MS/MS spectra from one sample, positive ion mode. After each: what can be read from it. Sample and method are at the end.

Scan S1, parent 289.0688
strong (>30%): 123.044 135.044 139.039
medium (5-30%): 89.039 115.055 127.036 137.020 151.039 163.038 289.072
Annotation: The ion is C15H13O6+. This scan alone may not settle the call. RT = 8.2 min.
Annotated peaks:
  m/z 89.039 C7H5+
  m/z 123.044 C7H7O2+
  m/z 135.044 C8H7O2+
  m/z 139.039 C7H7O3+
  m/z 151.039 C8H7O3+
  m/z 163.038 C9H7O3+
  m/z 289.072 C15H13O6+ (precursor)

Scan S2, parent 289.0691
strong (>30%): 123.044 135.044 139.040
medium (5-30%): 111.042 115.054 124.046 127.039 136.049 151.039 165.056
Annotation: The ion is C15H13O6+. This scan alone may not settle the call. RT = 8.3 min.
Annotated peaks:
  m/z 115.054 C9H7+
  m/z 123.044 C7H7O2+
  m/z 127.039 C6H7O3+
  m/z 135.044 C8H7O2+
  m/z 151.039 C8H7O3+

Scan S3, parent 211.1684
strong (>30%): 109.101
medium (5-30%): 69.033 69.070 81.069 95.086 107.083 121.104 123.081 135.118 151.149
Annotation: The ion is C13H23O2+. RT = 8.3 min

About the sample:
Sample origin: Nepenthes x ventrata
Acquired on: Bruker Daltonics maXis series
Study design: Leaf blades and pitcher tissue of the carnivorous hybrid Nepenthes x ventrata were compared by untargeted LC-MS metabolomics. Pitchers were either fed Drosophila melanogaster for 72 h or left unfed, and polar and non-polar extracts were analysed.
This injection: extract: polar (methanol buffer); material: leaf blade; method: concentrated injection, positive mode; time: 72 h; treatment: untreated (no prey)
Title: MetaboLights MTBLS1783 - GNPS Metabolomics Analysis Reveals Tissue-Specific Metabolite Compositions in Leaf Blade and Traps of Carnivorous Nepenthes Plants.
